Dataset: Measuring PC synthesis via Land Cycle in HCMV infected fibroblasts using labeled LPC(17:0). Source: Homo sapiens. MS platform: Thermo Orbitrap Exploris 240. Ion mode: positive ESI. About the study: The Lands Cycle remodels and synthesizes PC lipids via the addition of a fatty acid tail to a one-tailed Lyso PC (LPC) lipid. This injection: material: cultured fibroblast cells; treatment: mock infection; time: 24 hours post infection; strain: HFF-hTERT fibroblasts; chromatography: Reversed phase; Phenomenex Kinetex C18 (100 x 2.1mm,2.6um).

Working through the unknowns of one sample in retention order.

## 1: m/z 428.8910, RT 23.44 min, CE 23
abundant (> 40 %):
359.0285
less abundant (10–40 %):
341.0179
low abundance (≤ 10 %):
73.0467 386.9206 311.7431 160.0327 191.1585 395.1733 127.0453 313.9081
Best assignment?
Reads as siloxane background ion. Estimated probability 0.95.

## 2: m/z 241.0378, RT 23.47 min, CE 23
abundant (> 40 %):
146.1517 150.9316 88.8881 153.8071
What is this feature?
Reads as inorganic or metal-containing ion. Estimated probability 0.65.

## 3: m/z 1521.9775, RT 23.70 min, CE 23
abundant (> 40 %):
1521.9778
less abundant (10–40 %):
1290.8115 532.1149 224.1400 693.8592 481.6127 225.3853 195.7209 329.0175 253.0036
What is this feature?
Tentative composition C85H144NaO17P2+. Much of the strong signal is not assigned to this ion.

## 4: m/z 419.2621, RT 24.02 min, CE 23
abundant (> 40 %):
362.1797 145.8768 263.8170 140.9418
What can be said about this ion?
Tentative composition C24H36NO5+. What was isolated is the M+1 isotope of that ion. The spectrum may be mixed.

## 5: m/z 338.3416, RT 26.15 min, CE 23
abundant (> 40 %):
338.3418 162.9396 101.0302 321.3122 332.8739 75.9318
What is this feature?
Tentative composition C22H44NO+. Much of the strong signal is not assigned to this ion.

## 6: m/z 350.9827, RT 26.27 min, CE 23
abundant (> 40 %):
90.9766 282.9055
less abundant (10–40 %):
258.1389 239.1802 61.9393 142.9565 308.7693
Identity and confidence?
Reads as inorganic or metal-containing ion. Estimated probability 0.65.

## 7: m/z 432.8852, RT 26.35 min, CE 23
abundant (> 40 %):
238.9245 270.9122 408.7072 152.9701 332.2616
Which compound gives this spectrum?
Reads as inorganic or metal-containing ion. Estimated probability 0.65.

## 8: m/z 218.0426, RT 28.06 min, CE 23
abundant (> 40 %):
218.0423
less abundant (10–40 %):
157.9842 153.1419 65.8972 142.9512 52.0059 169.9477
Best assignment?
Reads as inorganic or metal-containing ion. Estimated probability 0.65.

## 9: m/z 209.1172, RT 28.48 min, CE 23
abundant (> 40 %):
209.1172 [C12H17O3+ (precursor)] 135.0804 [C9H11O+]
low abundance (≤ 10 %):
52.9426 107.0159 59.9412 120.0051 184.0662
Identity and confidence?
Tentative composition C12H17O3+. Estimated probability 0.87.

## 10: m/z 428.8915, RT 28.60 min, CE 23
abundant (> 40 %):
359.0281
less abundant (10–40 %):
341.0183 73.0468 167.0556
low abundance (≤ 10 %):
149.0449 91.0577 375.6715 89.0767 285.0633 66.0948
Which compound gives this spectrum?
Reads as siloxane background ion. Estimated probability 0.95. The spectrum may be mixed.

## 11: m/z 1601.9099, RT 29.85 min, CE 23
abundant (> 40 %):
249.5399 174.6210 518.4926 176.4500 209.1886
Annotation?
Tentative composition C82H139KNaO26+. Another ion of the same compound would help confirm this. Much of the strong signal is not assigned to this ion.

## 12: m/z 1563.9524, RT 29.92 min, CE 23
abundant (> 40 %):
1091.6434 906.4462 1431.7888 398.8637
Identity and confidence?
Tentative composition C82H140NaO26+. Much of the strong signal is not assigned to this ion.
